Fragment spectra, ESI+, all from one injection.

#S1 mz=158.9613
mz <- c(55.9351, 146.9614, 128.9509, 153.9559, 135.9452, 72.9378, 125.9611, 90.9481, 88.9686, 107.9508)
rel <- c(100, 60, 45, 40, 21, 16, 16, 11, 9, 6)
Reads as inorganic or metal-containing ion. Retention 4.2 min.

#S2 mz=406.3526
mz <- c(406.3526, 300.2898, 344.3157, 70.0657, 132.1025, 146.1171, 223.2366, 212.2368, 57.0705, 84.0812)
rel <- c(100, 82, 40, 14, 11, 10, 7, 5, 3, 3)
ann <- c("C22H48NO5+ (precursor)", "C18H38NO2+ (loss of C4H10O3)", "C20H42NO3+ (loss of C2H6O2)", "C4H8N+", "C6H14NO2+", "C7H16NO2+", NA, "C14H30N+ (loss of C8H18O5)", "C4H9+", "C5H10N+")
[M+H]+ of C22H47NO5; a weak lead is CCCCCCCCCCCCN(CCOCCO)CCOCCOCCO or something close to it. Retention 4.2 min.
Structure candidates for C22H47NO5 [M+H]+, most likely first: 0.66 CCCCCCCCCCCCN(CCOCCO)CCOCCOCCO; 0.34 something else

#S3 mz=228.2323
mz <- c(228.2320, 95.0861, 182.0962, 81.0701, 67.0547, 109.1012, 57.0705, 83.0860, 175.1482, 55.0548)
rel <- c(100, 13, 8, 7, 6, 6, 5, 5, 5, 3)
ann <- c("C14H30NO+ (precursor)", "C7H11+ (loss of C7H19NO)", NA, "C6H9+ (loss of C8H21NO)", "C5H7+ (loss of C9H23NO)", "C8H13+ (loss of C6H17NO)", "C4H9+ (loss of C10H21NO)", "C6H11+ (loss of C8H19NO)", NA, "C4H7+ (loss of C10H23NO)")
Likely formula C14H29NO ([M+H]+, ion C14H30NO+). Retention 4.4 min.

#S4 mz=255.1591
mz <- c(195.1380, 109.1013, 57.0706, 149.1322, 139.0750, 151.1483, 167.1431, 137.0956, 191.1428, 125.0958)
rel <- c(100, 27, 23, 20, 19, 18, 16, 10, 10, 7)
ann <- c("C12H19O2+ (loss of C2H4O2)", "C8H13+ (loss of C6H10O4)", "C4H9+ (loss of C10H14O4)", "C11H17+ (loss of C3H6O4)", "C8H11O2+ (loss of C6H12O2)", "C11H19+ (loss of C3H4O4)", "C11H19O+ (loss of C3H4O3)", "C9H13O+ (loss of C5H10O3)", "C13H19O+ (loss of CH2O2 + H2O)", "C8H13O+ (loss of C6H10O3)")
Likely formula C14H22O4 ([M+H]+, ion C14H23O4+). Retention 4.4 min.

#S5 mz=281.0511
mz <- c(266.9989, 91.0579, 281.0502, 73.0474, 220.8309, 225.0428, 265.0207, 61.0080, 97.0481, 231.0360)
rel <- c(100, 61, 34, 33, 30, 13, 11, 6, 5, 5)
Reads as siloxane background ion. Retention 4.4 min.

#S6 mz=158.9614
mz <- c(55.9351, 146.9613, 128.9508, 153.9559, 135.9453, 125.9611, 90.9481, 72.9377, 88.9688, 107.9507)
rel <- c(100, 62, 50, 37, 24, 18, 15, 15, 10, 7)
Reads as inorganic or metal-containing ion. Retention 4.5 min.

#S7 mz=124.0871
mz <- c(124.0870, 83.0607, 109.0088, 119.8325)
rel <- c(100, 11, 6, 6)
Best ion formula, uncertain: C6H10N3+. Retention 4.5 min.

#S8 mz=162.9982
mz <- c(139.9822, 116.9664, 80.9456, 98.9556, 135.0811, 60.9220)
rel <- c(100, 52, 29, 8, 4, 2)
Reads as inorganic or metal-containing ion. Retention 4.6 min.

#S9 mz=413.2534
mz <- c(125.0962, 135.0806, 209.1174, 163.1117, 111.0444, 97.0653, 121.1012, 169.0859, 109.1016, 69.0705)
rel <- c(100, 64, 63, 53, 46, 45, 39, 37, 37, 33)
ann <- c("C8H13O+", "C9H11O+", "C12H17O3+", "C11H15O+", "C6H7O2+", "C6H9O+", "C9H13+", "C9H13O3+", "C8H13+", "C5H9+")
Likely formula C22H36O7 ([M+H]+, ion C22H37O7+). Retention 4.6 min.

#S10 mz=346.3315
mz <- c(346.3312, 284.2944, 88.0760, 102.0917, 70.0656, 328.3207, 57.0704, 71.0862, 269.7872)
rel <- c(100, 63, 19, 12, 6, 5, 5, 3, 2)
ann <- c("C20H44NO3+ (precursor)", "C18H38NO+ (loss of C2H6O2)", "C4H10NO+", "C5H12NO+", "C4H8N+", "C20H42NO2+ (loss of H2O)", "C4H9+", "C5H11+", NA)
[M+H]+ of C20H43NO3; a weak lead is 2-[2-(2-hydroxyethoxy)ethyl-tetradecylamino]ethanol, CCCCCCCCCCCCCCN(CCO)CCOCCO or something close to it. Likely class: Organonitrogen compounds. Retention 4.6 min.
Structure candidates for C20H43NO3 [M+H]+, most likely first: 0.63 2-[2-(2-hydroxyethoxy)ethyl-tetradecylamino]ethanol, CCCCCCCCCCCCCCN(CCO)CCOCCO; 0.37 something else

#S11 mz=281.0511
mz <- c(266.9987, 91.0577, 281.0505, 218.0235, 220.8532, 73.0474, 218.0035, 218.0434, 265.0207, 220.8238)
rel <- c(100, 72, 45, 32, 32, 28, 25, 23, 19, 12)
Reads as siloxane background ion. This scan alone may not settle the call. Retention 4.9 min.

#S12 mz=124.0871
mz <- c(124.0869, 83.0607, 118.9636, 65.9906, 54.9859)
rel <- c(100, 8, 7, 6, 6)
Best ion formula, uncertain: C6H10N3+. Retention 4.9 min.

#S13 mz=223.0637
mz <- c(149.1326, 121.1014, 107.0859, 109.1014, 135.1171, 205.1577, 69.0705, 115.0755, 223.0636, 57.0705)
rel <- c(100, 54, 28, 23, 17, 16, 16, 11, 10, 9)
By mass alone: 115.0755 C6H11O2+, 107.0859 C8H11+, 69.0705 C5H9+. No confident formula. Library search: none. Retention 4.9 min.

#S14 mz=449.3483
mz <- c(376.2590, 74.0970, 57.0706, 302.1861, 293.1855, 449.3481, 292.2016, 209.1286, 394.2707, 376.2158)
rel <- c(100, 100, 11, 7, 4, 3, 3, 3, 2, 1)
By mass alone: 74.0970 C4H12N+. Ranked ion formulas (unconfirmed): C25H45N4O3+, score 0.22. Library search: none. Retention 5.0 min.

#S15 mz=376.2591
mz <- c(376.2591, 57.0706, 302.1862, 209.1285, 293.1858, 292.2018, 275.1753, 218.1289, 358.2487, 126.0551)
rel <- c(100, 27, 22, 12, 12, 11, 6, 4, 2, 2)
ann <- c("C21H34N3O3+ (precursor)", "C4H9+ from *C(C)(C)C", "C17H24N3O2+ (loss of C4H10O)", "C11H17N2O2+ (loss of C10H17NO)", "C16H25N2O3+ (loss of C5H9N)", "C16H26N3O2+ from *Nc1cc(NC(=O)C(C)(C)C)cc(NC(=O)C(C)(C)C)c1", "C16H23N2O2+ from *c1cc(NC(=O)C(C)(C)C)cc(NC(=O)C(C)(C)C)c1", "C12H16N3O+ (loss of C9H18O2)", "C21H32N3O2+ (loss of H2O)", "C6H8NO2+")
[M+H]+ of C21H33N3O3, probably CC(C)(C)C(=O)Nc1cc(NC(=O)C(C)(C)C)cc(NC(=O)C(C)(C)C)c1. Likely class: Benzene and substituted derivatives. Retention 5.0 min.
Structure candidates for C21H33N3O3 [M+H]+, most likely first: 0.75 CC(C)(C)C(=O)Nc1cc(NC(=O)C(C)(C)C)cc(NC(=O)C(C)(C)C)c1; 0.25 something else

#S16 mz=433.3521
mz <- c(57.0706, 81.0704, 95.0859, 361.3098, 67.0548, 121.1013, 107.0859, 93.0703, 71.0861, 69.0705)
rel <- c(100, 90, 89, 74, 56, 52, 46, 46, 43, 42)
ann <- c("C4H9+", "C6H9+", "C7H11+", "C24H41O2+ (loss of H8O4)", "C5H7+", "C9H13+", "C8H11+", "C7H9+", "C5H11+", "C5H9+")
Likely formula C24H48O6 ([M+H]+, ion C24H49O6+). Retention 5.1 min.
Structure candidates for C24H48O6 [M+H]+, most likely first: 0.06 CCCCCCCC(O)C(O)CCC(O)C(O)CCCCCCCCCCC(=O)O (in silico); 0.04 Tetrasclerol F, CCCCCCCCCC(O)C(O)CCC(O)C(O)CCCCCCCCC(=O)O; 0.90 something else

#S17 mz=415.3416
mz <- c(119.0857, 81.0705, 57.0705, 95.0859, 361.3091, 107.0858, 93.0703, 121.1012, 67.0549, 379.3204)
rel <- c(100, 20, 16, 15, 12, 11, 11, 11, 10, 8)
ann <- c("C9H11+", "C6H9+", "C4H9+", "C7H11+", NA, "C8H11+", "C7H9+", "C9H13+", "C5H7+", "C24H43O3+ (loss of 2 H2O)")
Likely formula C24H46O5 ([M+H]+, ion C24H47O5+). Retention 5.1 min.

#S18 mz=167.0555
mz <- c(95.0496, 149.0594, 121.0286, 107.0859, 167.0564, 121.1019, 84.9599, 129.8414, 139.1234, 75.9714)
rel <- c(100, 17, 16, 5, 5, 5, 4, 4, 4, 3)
No confident formula. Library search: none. Retention 5.1 min.

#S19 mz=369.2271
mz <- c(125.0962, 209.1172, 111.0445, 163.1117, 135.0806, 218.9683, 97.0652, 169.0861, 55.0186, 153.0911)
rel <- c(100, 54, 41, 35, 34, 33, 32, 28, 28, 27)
ann <- c("C8H13O+", "C12H17O3+ (loss of C8H16O3)", "C6H7O2+", "C11H15O+", "C9H11O+", NA, "C6H9O+", "C9H13O3+", "C3H3O+", "C9H13O2+")
Likely formula C20H32O6 ([M+H]+, ion C20H33O6+). Retention 5.1 min.

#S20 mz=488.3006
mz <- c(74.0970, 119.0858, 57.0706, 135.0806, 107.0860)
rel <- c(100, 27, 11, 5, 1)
Ranked ion formulas (unconfirmed): C28H42NO6+, score 0.74. If C28H42NO6+: peaks explained: 135.0806 C9H11O+, 119.0858 C9H11+, 74.0970 C4H12N+, 57.0706 C4H9+. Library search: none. Retention 5.1 min.

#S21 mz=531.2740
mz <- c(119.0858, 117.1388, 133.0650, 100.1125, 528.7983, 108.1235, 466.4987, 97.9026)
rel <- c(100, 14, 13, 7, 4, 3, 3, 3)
Ranked ion formulas (unconfirmed): C25H43N2O8S+, score 0.58. If C25H43N2O8S+: assigned ions: 133.0650 C9H9O+, 119.0858 C9H11+, 117.1388 C6H17N2+, 100.1125 C6H14N+. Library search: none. Retention 5.2 min.

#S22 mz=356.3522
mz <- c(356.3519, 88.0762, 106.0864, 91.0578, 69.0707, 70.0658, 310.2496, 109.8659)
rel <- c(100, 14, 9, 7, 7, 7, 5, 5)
ann <- c("C22H46NO2+ (precursor)", "C4H10NO+", "C4H12NO2+", NA, "C5H9+", "C4H8N+", NA, NA)
Best ion formula, uncertain: C22H46NO2+. Retention 5.2 min.
Structure candidates for C22H45NO2 [M+H]+, most likely first: 0.16 n-oleyldiethanolamine, CCCCCCCCC=CCCCCCCCCN(CCO)CCO; 0.84 something else

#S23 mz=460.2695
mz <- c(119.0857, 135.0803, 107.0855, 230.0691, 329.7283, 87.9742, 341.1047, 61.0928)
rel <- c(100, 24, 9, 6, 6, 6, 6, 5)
ann <- c("C9H11+", "C9H11O+", "C8H11+", NA, NA, NA, NA, NA)
Ion formula C26H38NO6+; adduct and structure open. This scan alone may not settle the call. Retention 5.2 min.

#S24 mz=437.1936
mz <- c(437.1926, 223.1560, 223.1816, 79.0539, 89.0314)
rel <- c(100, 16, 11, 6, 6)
Ion formula C24H30NaO6+; adduct and structure open. This scan alone may not settle the call. Retention 5.3 min.

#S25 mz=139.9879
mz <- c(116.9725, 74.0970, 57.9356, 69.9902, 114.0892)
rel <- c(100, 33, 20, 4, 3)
Reads as inorganic or metal-containing ion. Retention 5.3 min.

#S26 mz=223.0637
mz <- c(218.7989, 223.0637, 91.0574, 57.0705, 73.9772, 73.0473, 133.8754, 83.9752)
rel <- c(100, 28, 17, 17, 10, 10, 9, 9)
Reads as metal adduct ion. This scan alone may not settle the call. Retention 5.4 min.

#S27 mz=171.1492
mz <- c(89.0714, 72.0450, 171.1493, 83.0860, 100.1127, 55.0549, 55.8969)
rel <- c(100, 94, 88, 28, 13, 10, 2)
ann <- c("C3H9N2O+ (loss of C6H10)", "C3H6NO+ (loss of C6H13N)", "C9H19N2O+ (precursor)", "C6H11+ (loss of C3H8N2O)", "C6H14N+ (loss of C3H5NO)", "C4H7+ (loss of C5H12N2O)", NA)
Likely formula C9H18N2O ([M+H]+, ion C9H19N2O+). Retention 5.4 min.
Structure candidates for C9H18N2O [M+H]+, most likely first: 0.28 3-Cyclohexyl-1,1-dimethylurea, CN(C)C(=O)NC1CCCCC1; 0.72 something else

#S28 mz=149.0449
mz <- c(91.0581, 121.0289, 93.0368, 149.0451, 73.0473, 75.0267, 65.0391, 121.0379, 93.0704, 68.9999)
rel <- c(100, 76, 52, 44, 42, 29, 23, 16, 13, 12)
No confident formula. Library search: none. Retention 5.5 min.

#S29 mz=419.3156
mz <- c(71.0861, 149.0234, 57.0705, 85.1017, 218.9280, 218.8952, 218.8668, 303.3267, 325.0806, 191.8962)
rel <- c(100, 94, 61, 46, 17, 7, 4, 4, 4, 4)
ann <- c("C5H11+", "C8H5O3+", "C4H9+", "C6H13+", NA, NA, NA, NA, NA, NA)
Likely formula C26H42O4 ([M+H]+, ion C26H43O4+). Retention 5.5 min.
Structure candidates for C26H42O4 [M+H]+, most likely first: 0.30 Diisononyl phthalate, CC(C)CCCCCCOC(=O)c1ccccc1C(=O)OCCCCCCC(C)C; 0.05 Bis(3,5,5-trimethylhexyl) phthalate, CC(CCOC(=O)c1ccccc1C(=O)OCCC(C)CC(C)(C)C)CC(C)(C)C; 0.03 bis(2,4-dimethylheptyl) benzene-1,2-dicarboxylate, CCCC(C)CC(C)COC(=O)c1ccccc1C(=O)OCC(C)CC(C)CCC; 0.62 something else

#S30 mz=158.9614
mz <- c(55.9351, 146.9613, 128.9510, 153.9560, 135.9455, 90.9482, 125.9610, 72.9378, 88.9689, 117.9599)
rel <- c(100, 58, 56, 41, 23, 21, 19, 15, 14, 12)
Reads as inorganic or metal-containing ion. Retention 5.5 min.

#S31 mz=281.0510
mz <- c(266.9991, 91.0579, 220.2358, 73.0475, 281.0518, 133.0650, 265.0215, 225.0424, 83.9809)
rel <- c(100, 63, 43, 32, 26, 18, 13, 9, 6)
Reads as siloxane background ion. Retention 5.5 min.

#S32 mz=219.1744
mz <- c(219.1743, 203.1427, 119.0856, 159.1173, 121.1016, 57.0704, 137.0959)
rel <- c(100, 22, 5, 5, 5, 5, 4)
ann <- c("C15H23O+ (precursor)", "C14H19O+ (loss of CH4)", "C9H11+ (loss of C6H12O)", "C12H15+ (loss of C3H8O)", "C9H13+ (loss of C6H10O)", "C4H9+ (loss of C11H14O)", "C9H13O+ (loss of C6H10)")
Likely formula C15H22O ([M+H]+, ion C15H23O+). Retention 5.6 min.
Structure candidates for C15H22O [M+H]+, most likely first: 0.28 Turmerone, CC(C)=CC(=O)CC(C)C1=CCC(C)=CC1; 0.04 Tumerone, CC(C)=CC(=O)CC(C)C1=CC=C(C)CC1; 0.04 CC1=C2CC3(C(C)C)CC3C2(C)CCC1=O; 0.64 something else

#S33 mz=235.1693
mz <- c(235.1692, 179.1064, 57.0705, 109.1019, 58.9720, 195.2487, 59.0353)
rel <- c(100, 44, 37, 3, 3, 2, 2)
ann <- c("C15H23O2+ (precursor)", "C11H15O2+ (loss of C4H8)", "C4H9+ (loss of C11H14O2)", "C8H13+ (loss of C7H10O2)", NA, NA, NA)
Tentatively 3,5-Ditert-butyl-4-hydroxybenzaldehyde, CC(C)(C)c1cc(C=O)cc(C(C)(C)C)c1O (C15H22O2, [M+H]+). Retention 5.7 min.
Structure candidates for C15H22O2 [M+H]+, most likely first: 0.65 3,5-Ditert-butyl-4-hydroxybenzaldehyde, CC(C)(C)c1cc(C=O)cc(C(C)(C)C)c1O; 0.09 3,5-Di-tert-butylsalicylaldehyde, CC(C)(C)c1cc(C=O)c(O)c(C(C)(C)C)c1; 0.26 something else

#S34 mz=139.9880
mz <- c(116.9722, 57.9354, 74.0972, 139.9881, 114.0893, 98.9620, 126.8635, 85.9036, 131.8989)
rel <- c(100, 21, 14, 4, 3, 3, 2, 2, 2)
Reads as inorganic or metal-containing ion. This scan alone may not settle the call. Retention 5.7 min.

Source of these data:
The study covers: Botrytis cinerea, Bacillus subtilis
Acquired on: Q Exactive HF
Study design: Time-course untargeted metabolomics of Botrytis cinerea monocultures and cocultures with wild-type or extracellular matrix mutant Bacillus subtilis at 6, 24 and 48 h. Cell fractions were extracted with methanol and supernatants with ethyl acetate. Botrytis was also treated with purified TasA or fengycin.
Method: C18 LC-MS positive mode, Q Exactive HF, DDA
Dataset: Botrytis-Bacillus - Interaction
Repository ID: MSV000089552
